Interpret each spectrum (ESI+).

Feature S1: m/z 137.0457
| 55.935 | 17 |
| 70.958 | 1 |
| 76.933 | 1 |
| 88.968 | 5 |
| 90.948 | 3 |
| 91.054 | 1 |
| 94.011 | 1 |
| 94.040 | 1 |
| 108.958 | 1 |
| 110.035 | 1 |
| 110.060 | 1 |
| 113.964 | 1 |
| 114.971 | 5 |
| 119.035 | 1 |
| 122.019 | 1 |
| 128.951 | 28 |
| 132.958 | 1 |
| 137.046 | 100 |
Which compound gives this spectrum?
Tentative composition C5H5N4O+. This spectrum alone may not be enough to confirm it. Eluted at 0.3 min.

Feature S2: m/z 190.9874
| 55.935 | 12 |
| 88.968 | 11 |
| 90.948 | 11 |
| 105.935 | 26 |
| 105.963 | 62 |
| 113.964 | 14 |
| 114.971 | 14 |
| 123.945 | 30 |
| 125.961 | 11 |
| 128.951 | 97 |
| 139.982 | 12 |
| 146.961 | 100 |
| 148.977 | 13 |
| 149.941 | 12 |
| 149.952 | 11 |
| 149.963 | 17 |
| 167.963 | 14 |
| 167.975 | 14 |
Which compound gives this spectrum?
Reads as inorganic or metal-containing ion. Estimated probability 0.80. Eluted at 0.3 min.

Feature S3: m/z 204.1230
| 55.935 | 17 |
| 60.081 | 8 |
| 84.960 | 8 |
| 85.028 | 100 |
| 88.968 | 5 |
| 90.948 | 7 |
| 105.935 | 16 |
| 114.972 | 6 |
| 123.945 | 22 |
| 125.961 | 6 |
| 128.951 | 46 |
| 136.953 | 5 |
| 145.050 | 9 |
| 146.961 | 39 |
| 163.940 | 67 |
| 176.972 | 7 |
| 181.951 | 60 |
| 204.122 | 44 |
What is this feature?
Likely formula C9H18NO4 ([M]+, ion C9H18NO4+). Some main peaks are unassigned, so the spectrum may be mixed. Eluted at 0.3 min.

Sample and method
Instrument: Q Exactive
Sample: run type: blank; method: Kinetex 1.7 um C18
Dataset: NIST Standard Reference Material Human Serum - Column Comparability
